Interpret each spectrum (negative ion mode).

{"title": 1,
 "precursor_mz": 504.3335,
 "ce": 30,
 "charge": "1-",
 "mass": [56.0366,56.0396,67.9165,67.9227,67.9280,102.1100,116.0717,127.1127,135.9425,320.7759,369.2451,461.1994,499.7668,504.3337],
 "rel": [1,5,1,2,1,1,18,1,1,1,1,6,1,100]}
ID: Best ion formula, uncertain: C29H46NO6-. Retention time: 11.3 min.
Peak formulas, by exact mass: m/z 116.0717 C5H10NO2-; m/z 127.1127 C8H15O-; m/z 504.3337 C29H46NO6- (precursor)

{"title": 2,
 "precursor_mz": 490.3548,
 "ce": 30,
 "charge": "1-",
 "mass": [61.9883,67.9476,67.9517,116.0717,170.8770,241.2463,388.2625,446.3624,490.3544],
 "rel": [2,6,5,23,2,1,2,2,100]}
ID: [M-H]- of C29H49NO5; a weak lead is Val-DCA, CC(C)C(NC(=O)CCC(C)C1CCC2C3CCC4CC(O)CCC4(C)C3CC(O)C12C)C(=O)O or something close to it. Retention time: 11.6 min.
Possible structures for C29H49NO5 [M-H]- (probability): Val-DCA, CC(C)C(NC(=O)CCC(C)C1CCC2C3CCC4CC(O)CCC4(C)C3CC(O)C12C)C(=O)O (20%); none of these (80%)
Peak formulas, by exact mass: m/z 116.0717 C5H10NO2-; m/z 490.3544 C29H48NO5- (precursor)

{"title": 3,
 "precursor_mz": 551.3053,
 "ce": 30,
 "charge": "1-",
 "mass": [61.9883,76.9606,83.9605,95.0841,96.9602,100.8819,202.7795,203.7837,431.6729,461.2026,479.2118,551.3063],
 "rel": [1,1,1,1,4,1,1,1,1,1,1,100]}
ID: Tentative formulas, best first: C30H47O7S- (27% of fragment height). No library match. Retention time: 11.2 min.

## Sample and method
Instrument: Thermo Scientific Q Exactive Plus
